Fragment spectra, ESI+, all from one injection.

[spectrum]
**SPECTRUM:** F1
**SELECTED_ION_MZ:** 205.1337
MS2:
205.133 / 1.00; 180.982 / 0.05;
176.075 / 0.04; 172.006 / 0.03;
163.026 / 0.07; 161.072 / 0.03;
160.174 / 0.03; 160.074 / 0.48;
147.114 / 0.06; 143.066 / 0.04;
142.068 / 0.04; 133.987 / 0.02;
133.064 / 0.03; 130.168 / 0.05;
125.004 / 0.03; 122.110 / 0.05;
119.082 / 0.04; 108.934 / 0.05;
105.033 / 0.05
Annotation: Composition C12H17N2O+; not identified further. This scan alone may not settle the call. Retention 29 s.

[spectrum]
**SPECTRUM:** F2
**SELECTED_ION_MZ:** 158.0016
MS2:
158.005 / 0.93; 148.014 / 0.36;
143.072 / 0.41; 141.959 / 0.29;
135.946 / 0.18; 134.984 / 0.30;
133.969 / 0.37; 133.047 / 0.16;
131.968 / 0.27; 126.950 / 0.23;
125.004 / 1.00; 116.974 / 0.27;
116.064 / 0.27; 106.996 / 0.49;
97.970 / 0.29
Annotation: Likely inorganic or metal-containing ion. This scan alone may not settle the call. (p = 0.68). Retention 48 s.

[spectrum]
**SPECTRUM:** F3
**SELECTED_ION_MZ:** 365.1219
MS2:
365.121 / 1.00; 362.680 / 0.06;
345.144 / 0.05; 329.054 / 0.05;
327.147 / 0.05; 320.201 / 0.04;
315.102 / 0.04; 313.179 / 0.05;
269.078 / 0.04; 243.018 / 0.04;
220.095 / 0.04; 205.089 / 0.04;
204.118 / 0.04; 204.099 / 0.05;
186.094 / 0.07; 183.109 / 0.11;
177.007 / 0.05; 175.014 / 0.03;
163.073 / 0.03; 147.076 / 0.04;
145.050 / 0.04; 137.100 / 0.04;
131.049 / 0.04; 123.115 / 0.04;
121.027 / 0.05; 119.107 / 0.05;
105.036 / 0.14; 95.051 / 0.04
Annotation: Fragments with one fitting formula: 147.076 C5H11N2O3+, 119.107 C6H15O2+. No confident formula. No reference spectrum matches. Retention 99 s.

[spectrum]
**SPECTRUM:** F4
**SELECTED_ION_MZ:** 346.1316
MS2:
327.207 / 0.05; 327.156 / 0.05;
311.078 / 0.15; 285.062 / 0.05;
283.172 / 0.06; 277.079 / 0.05;
265.076 / 0.05; 265.055 / 0.05 (C13H13O4S+ (C2H11NO2 lost));
258.030 / 0.05; 256.026 / 0.05;
243.174 / 0.06; 226.116 / 0.09;
225.113 / 1.00 (C12H17O4+); 207.100 / 0.06 (C12H15O3+);
196.099 / 0.05 (C7H18NO3S+); 195.102 / 0.45 (C11H15O3+);
181.088 / 0.48 (C7H17O3S+); 180.076 / 0.23;
177.039 / 0.08 (C6H9O6+); 175.035 / 0.10;
165.059 / 0.07 (C6H13O3S+); 163.055 / 0.05 (C13H7+);
148.054 / 0.16; 137.061 / 0.17 (C8H9O2+);
121.067 / 0.05 (C5H13OS+); 120.059 / 0.05;
92.057 / 0.05; 81.036 / 0.06
Annotation: Best ion formula, uncertain: C15H24NO6S+. (p = 0.61). Retention 108 s.

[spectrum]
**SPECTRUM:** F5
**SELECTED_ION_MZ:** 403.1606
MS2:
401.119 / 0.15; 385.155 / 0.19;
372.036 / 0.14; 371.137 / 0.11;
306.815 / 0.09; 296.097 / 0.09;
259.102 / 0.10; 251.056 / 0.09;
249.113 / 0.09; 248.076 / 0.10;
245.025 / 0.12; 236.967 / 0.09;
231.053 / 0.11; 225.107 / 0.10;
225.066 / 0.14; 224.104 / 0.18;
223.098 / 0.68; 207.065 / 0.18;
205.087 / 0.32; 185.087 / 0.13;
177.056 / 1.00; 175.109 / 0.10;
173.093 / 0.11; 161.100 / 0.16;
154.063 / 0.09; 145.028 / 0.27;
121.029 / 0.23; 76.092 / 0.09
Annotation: Mass differences fit CH4O to 371.137, C6H12O6 to 223.098. Formula candidates: C19H23N4O6+ (78% of fragment height). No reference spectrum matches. Retention 118 s.

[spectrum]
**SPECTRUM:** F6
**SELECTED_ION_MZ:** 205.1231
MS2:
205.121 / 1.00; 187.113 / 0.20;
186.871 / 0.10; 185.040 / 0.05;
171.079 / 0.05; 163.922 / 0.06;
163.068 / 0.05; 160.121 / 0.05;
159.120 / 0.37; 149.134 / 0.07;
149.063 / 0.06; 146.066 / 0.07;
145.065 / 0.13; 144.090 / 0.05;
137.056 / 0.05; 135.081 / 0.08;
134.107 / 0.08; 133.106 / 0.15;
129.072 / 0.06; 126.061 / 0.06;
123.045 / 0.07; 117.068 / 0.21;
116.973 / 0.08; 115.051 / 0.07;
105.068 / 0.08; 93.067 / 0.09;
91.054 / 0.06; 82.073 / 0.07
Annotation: Best ion formula, uncertain: C13H17O2+. Retention 122 s.

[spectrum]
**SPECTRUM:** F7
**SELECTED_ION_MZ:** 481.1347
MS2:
463.122 / 0.32 (C22H23O11+ (H2O lost)); 445.116 / 0.14 (C22H21O10+ (2 H2O lost));
398.096 / 0.12; 397.101 / 0.19;
361.095 / 0.29; 360.148 / 0.09;
359.147 / 0.10 (C20H23O6+); 343.082 / 0.22 (C18H15O7+);
311.132 / 0.13; 297.056 / 0.36;
295.079 / 0.10 (C14H15O7+); 279.049 / 0.14 (C13H11O7+);
269.074 / 0.11; 251.068 / 0.39 (C16H11O3+);
249.036 / 0.15; 235.061 / 0.09 (C12H11O5+);
219.073 / 0.09; 219.029 / 0.22 (C11H7O5+);
206.993 / 0.12; 205.048 / 0.14 (C11H9O4+);
195.103 / 0.15; 195.027 / 0.31 (C9H7O5+);
193.048 / 0.28 (C10H9O4+); 165.018 / 0.21 (C8H5O4+);
153.125 / 0.10; 153.018 / 0.14 (C7H5O4+);
152.042 / 0.15; 151.039 / 1.00 (C8H7O3+)
Annotation: Ion C22H25O12+, likely [M+H]+ of C22H24O12; structure open. This scan alone may not settle the call. (p = 0.91). Retention 138 s.

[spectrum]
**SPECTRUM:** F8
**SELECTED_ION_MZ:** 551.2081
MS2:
549.202 / 0.06; 526.996 / 0.13;
469.177 / 0.05; 373.130 / 0.17 (C20H21O7+);
356.129 / 0.05; 355.115 / 0.10 (C20H19O6+);
338.103 / 0.05; 264.091 / 0.07;
209.078 / 0.21; 206.853 / 0.05;
193.088 / 0.96; 192.074 / 0.15;
191.069 / 1.00 (C11H11O3+); 190.958 / 0.05;
178.057 / 0.11; 177.053 / 0.61 (C10H9O3+);
175.130 / 0.06; 163.039 / 0.12 (C9H7O3+);
162.063 / 0.12; 162.034 / 0.05;
161.059 / 0.82 (C10H9O2+); 145.027 / 0.08 (C9H5O2+);
134.065 / 0.05; 133.061 / 0.11;
131.048 / 0.06 (C9H7O+); 117.033 / 0.06 (C8H5O+);
105.069 / 0.06 (C8H9+); 97.031 / 0.05
Annotation: Best ion formula, uncertain: C27H35O12+. (p = 0.79). Retention 141 s.

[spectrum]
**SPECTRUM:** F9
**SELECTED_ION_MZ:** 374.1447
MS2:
374.144 / 0.56 (C16H24NO9+ (precursor)); 369.092 / 0.14;
340.105 / 0.12; 339.104 / 0.30 (C16H19O8+ (H2O + NH3 lost));
327.156 / 0.33; 321.106 / 0.29;
266.092 / 0.19; 249.062 / 0.38 (C9H13O8+);
248.082 / 0.10; 235.094 / 0.13 (C13H15O4+);
232.052 / 0.16; 231.055 / 0.19;
231.016 / 0.11; 218.078 / 0.10;
213.048 / 0.10; 195.067 / 0.12;
189.035 / 0.10; 175.080 / 0.10;
159.029 / 0.14 (C6H7O5+); 147.029 / 0.11 (C5H7O5+);
145.050 / 0.25 (C6H9O4+); 127.039 / 0.35 (C6H7O3+);
109.031 / 0.21; 106.050 / 0.11;
105.018 / 0.64 (C3H5O4+); 91.054 / 1.00 (C7H7+);
87.005 / 0.11; 85.029 / 0.18 (C4H5O2+)
Annotation: Best ion formula, uncertain: C16H24NO9+. (p = 0.75). Retention 142 s.

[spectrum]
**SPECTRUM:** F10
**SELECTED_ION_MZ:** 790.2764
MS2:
703.195 / 0.04; 668.145 / 0.04;
633.177 / 0.05; 617.186 / 0.05;
612.206 / 0.10 (C31H34NO12+); 611.197 / 0.39;
487.121 / 0.10; 465.135 / 0.25 (C22H25O11+);
449.143 / 0.22 (C22H25O10+); 447.142 / 0.05;
431.129 / 0.05; 369.093 / 0.05;
345.103 / 0.06 (C11H21O12+); 331.085 / 0.05 (C10H19O12+);
317.066 / 0.09 (C16H13O7+); 304.099 / 0.11;
304.078 / 0.07; 303.087 / 1.00 (C16H15O6+);
263.061 / 0.06 (C6H15O11+); 243.054 / 0.03;
237.085 / 0.03; 219.111 / 0.05;
177.053 / 0.09 (C10H9O3+); 171.029 / 0.05 (C7H7O5+);
153.022 / 0.09; 147.064 / 0.07 (C6H11O4+);
129.048 / 0.05; 90.054 / 0.04
Annotation: [M+NH4]+ of C34H44O20; a weak lead is alpha-Glucosyl Hesperidin, COc1ccc(C2CC(=O)c3c(O)cc(OC4OC(COC5OC(C)C(O)C(O)C5O)C(OC5OC(CO)C(O)C(O)C5O)C(O)C4O)cc3O2)cc1O or something close to it. Likely class: Flavonoids. (p = 0.50). Retention 145 s.
Structure candidates for C34H44O20 [M+NH4]+, most likely first: alpha-Glucosyl Hesperidin, COc1ccc(C2CC(=O)c3c(O)cc(OC4OC(COC5OC(C)C(O)C(O)C5O)C(OC5OC(CO)C(O)C(O)C5O)C(O)C4O)cc3O2)cc1O 0.50; COc1cc(C2CC(=O)c3c(O)cc(OC4OC(CO)C(O)C(O)C4O)cc3O2)ccc1OC1OC(COC2OC(C)C(O)C(O)C2O)C(O)C(O)C1O 0.15; COc1ccc(C2CC(=O)c3c(O)cc(OC4OC(COC5OC(C)C(O)C(O)C5O)C(O)C(O)C4OC4OC(CO)C(O)C(O)C4O)cc3O2)cc1O 0.08; other 0.27

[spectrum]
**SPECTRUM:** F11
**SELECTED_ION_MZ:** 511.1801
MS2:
475.167 / 0.02; 393.659 / 0.02;
386.153 / 0.06; 385.151 / 0.23 (C18H25O9+);
368.137 / 0.02; 367.138 / 0.08 (C18H23O8+);
281.078 / 0.05 (C17H13O4+); 265.073 / 0.04 (C13H13O6+);
253.069 / 0.02; 251.069 / 0.03;
241.108 / 0.05 (C12H17O5+); 225.103 / 0.02;
224.098 / 0.11; 223.097 / 1.00 (C12H15O4+);
218.055 / 0.02; 217.053 / 0.02;
209.086 / 0.04; 207.061 / 0.09;
205.088 / 0.04; 193.051 / 0.03;
163.040 / 0.04; 127.041 / 0.10;
121.028 / 0.17 (C7H5O2+)
Annotation: Best ion formula, uncertain: C24H31O12+. (p = 0.51). Retention 151 s.

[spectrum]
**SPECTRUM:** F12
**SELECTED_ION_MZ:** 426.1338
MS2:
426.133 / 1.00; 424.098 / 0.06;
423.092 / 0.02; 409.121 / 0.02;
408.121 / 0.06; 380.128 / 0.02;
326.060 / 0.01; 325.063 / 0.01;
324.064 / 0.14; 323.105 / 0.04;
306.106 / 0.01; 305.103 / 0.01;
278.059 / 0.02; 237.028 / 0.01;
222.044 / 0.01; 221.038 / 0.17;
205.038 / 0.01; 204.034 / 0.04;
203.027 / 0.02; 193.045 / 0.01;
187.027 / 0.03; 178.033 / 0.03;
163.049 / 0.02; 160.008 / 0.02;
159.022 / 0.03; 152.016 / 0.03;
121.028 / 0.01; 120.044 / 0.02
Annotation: Mass differences fit H2O to 408.121, CH2O2 to 380.128. No confident formula. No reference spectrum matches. Retention 157 s.

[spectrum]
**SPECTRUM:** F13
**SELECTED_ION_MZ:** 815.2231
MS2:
812.426 / 0.08; 811.420 / 0.12;
731.089 / 0.04; 654.185 / 0.08;
653.173 / 0.14 (C29H33O17+); 643.057 / 0.05;
626.325 / 0.04; 544.975 / 0.04;
469.568 / 0.05; 416.108 / 0.04;
389.340 / 0.04; 349.084 / 0.05 (C24H13O3+);
348.077 / 0.24; 347.073 / 1.00 (C17H15O8+);
346.868 / 0.04; 332.053 / 0.05;
325.107 / 0.04 (C19H17O5+); 304.075 / 0.04;
295.081 / 0.05 (C14H15O7+); 290.095 / 0.04;
258.820 / 0.04; 227.089 / 0.04;
207.072 / 0.04; 177.053 / 0.05 (C10H9O3+);
175.041 / 0.05; 163.057 / 0.06;
145.046 / 0.06; 76.072 / 0.05
Annotation: Best ion formula, uncertain: C35H43O22+. (p = 0.84). Retention 159 s.

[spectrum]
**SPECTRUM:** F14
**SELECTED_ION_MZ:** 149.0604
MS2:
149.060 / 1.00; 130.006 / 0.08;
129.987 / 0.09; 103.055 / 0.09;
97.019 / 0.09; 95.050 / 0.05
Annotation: Best ion formula, uncertain: C9H9O2+. Retention 183 s.

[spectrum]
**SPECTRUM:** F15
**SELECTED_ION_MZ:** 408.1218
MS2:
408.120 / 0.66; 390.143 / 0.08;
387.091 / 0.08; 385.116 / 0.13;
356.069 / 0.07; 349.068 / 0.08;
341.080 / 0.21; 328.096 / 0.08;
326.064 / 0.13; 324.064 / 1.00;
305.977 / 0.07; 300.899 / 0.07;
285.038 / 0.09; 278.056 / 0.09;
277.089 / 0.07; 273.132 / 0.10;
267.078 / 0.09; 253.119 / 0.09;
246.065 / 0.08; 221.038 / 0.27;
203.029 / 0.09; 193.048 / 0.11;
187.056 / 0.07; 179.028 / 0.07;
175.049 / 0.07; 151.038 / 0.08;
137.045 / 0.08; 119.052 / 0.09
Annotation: Formula candidates: C16H21F3N3O4S+ (87% of fragment height); C18H22N3O6S+ (82% of fragment height). The first would be C16H20F3N3O4S as [M+H]+. If C16H21F3N3O4S+: fragments: 356.069 C15H13F3N3O2S+, 349.068 C15H16F3O4S+, 119.052 C5H11OS+. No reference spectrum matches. Retention 189 s.

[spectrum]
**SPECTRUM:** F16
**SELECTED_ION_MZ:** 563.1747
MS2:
515.181 / 0.04; 458.220 / 0.04;
375.184 / 0.07; 369.350 / 0.07;
369.117 / 0.30 (C17H21O9+); 367.078 / 0.05 (C20H15O7+);
351.102 / 0.13 (C24H15O3+); 349.129 / 0.04 (C18H21O7+);
338.104 / 0.05; 337.105 / 0.13 (C20H17O5+);
316.005 / 0.04; 257.081 / 0.14 (C15H13O4+);
248.079 / 0.05; 208.072 / 0.18;
207.065 / 1.00 (C11H11O4+); 207.030 / 0.16;
177.978 / 0.05; 177.051 / 0.06;
175.993 / 0.04; 175.036 / 0.23;
161.132 / 0.04 (C12H17+); 149.099 / 0.05;
148.051 / 0.07; 147.045 / 0.06 (C9H7O2+);
146.039 / 0.04; 145.033 / 0.06;
133.061 / 0.05; 85.026 / 0.04
Annotation: Ion C27H31O13+, likely [M+H]+ of C27H30O13; structure open. (p = 0.79). Retention 205 s.

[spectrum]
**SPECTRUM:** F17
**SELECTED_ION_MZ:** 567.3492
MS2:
567.351 / 1.00 (C27H47N6O7+ (precursor)); 539.361 / 0.20;
523.298 / 0.09; 521.239 / 0.09;
501.165 / 0.11; 454.265 / 0.18 (C21H36N5O6+);
442.302 / 0.09 (C21H40N5O5+); 426.280 / 0.20;
381.458 / 0.11; 355.194 / 0.37;
347.220 / 0.09; 339.107 / 0.10 (C12H15N6O6+);
338.105 / 0.11; 337.109 / 0.51;
327.198 / 0.28 (C10H27N6O6+); 321.127 / 0.09;
304.254 / 0.09; 259.090 / 0.09;
242.114 / 0.24 (C10H16N3O4+); 240.136 / 0.19;
233.118 / 0.12 (C14H17O3+); 224.102 / 0.40 (C10H14N3O3+);
213.164 / 0.10 (C16H21+); 194.045 / 0.10;
185.093 / 0.17 (C8H13N2O3+); 184.137 / 0.08;
184.080 / 0.09; 179.031 / 0.09
Annotation: Best ion formula, uncertain: C27H47N6O7+. (p = 0.58). Retention 226 s.
Structure candidates for C27H46N6O7 [M+H]+, most likely first: Cyclo(glycylleucylvalylleucylprolylseryl), CC(C)CC1N=C(O)C(C(C)C)N=C(O)C(CC(C)C)N=C(O)CN=C(O)C(CO)N=C(O)C2CCCN2C1=O 0.20; other 0.80

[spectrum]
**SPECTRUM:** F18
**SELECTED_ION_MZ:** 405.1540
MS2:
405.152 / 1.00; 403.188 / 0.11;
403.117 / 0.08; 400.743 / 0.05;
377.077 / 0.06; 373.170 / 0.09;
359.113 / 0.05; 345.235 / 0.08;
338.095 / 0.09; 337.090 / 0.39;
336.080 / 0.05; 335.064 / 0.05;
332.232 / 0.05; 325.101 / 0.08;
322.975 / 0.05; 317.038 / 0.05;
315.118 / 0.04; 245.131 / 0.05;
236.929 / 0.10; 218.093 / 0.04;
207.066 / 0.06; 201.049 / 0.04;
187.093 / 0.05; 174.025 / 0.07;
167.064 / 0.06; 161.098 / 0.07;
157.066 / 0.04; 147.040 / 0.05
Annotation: Mass differences fit C2H6O to 359.113, C5H8 to 337.090. No confident formula. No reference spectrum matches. Retention 228 s.

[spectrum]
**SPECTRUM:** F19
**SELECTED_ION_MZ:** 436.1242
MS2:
419.212 / 0.05; 419.076 / 0.09;
417.141 / 0.05; 400.965 / 0.07;
383.068 / 0.10; 377.876 / 0.06;
369.021 / 0.06; 297.062 / 0.44 (C13H13O8+);
295.969 / 0.07; 279.053 / 0.27;
275.115 / 0.06; 269.061 / 0.06;
267.101 / 0.06 (C17H15O3+); 261.968 / 0.05;
251.053 / 0.27 (C12H11O6+); 251.013 / 0.06;
227.060 / 0.05; 223.016 / 0.05;
218.078 / 0.05; 212.032 / 0.07;
203.182 / 0.06; 151.034 / 0.06;
145.070 / 0.11; 140.064 / 0.05;
123.045 / 0.14 (C7H7O2+); 106.036 / 0.06;
105.033 / 1.00 (C7H5O+); 77.037 / 0.06 (C6H5+)
Annotation: Ion C20H22NO10+, likely [M+NH4]+ of C20H18O10; structure open. Likely class: Organooxygen compounds. This scan alone may not settle the call. (p = 0.92). Retention 230 s.
Structure candidates for C20H18O10 [M+NH4]+, most likely first: O=C(OC(C(=O)O)C(O)C(O)C(OC(=O)c1ccccc1)C(=O)O)c1ccccc1 (in silico) 0.12; O=C(OC(C(=O)O)C(O)C(OC(=O)c1ccccc1)C(O)C(=O)O)c1ccccc1 (in silico) 0.03; other 0.85

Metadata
Organism: Citrus sinensis
Instrument: maXis 4G
Preparation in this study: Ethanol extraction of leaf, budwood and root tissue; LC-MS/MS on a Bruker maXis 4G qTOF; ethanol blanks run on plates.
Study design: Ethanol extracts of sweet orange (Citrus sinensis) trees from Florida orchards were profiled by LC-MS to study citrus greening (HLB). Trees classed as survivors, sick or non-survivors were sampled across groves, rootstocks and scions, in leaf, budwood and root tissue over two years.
Strain: Valencia scion
Setting: orchard grove
Genotype: rootstock Swingle
Material: Budwood
Extract: ethanol
Health: Sick
Disease rating: 4
Project: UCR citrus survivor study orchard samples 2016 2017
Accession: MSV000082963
